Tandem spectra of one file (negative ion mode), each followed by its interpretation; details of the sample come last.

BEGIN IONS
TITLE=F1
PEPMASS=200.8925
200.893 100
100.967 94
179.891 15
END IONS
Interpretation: Reads as inorganic or metal-containing ion. Eluted at 694 s.

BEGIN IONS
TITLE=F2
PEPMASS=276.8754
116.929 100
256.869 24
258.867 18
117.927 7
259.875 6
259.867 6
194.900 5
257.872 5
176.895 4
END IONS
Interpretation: Reads as inorganic or metal-containing ion. Eluted at 700 s.

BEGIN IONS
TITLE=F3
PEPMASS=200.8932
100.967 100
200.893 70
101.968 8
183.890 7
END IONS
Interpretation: Reads as inorganic or metal-containing ion. A better scan would help confirm this. Eluted at 700 s.

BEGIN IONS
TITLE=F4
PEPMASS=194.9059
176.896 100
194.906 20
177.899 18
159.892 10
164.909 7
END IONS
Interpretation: Reads as inorganic or metal-containing ion. Eluted at 712 s.

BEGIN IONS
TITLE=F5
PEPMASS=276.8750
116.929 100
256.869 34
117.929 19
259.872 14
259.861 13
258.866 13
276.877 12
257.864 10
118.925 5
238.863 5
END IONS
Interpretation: Reads as inorganic or metal-containing ion. Eluted at 704 s.

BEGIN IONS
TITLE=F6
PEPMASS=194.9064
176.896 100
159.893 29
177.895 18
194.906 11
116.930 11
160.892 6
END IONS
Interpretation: Reads as inorganic or metal-containing ion. Eluted at 716 s.

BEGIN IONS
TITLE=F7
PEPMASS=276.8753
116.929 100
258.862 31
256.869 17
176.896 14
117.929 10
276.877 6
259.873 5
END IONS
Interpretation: Reads as inorganic or metal-containing ion. Eluted at 699 s.

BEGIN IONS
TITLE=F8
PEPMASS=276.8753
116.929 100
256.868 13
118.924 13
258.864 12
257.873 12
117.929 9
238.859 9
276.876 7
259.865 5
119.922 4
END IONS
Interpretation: Reads as inorganic or metal-containing ion. Eluted at 701 s.

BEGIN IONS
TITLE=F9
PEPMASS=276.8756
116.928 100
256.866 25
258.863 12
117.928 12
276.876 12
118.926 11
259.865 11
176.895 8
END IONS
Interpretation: Reads as inorganic or metal-containing ion. Eluted at 697 s.

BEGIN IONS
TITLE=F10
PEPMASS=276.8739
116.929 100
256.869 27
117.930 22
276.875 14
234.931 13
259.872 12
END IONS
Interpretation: Reads as inorganic or metal-containing ion. Eluted at 694 s.

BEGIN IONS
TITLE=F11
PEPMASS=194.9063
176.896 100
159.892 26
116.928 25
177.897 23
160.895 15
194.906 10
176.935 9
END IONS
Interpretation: Reads as inorganic or metal-containing ion. Eluted at 713 s.

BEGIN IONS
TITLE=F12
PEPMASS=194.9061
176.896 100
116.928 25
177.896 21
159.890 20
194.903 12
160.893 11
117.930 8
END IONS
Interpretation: Reads as inorganic or metal-containing ion. Eluted at 715 s.

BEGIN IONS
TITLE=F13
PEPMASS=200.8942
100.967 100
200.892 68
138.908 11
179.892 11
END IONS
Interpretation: Reads as inorganic or metal-containing ion. Eluted at 703 s.

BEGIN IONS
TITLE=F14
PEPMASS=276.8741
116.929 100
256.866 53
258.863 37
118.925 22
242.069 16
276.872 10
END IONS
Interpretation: Reads as inorganic or metal-containing ion. Eluted at 696 s.

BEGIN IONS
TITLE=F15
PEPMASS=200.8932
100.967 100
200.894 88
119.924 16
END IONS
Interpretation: Reads as inorganic or metal-containing ion. A better scan would help confirm this. Eluted at 696 s.

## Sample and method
Source: Asparagopsis taxiformis
Instrument: Bruker timsTOF
Run details: material: gametophyte thalli; time: Summer; sampling year: 2022; temp: 29; fractiontype: F'
Dataset: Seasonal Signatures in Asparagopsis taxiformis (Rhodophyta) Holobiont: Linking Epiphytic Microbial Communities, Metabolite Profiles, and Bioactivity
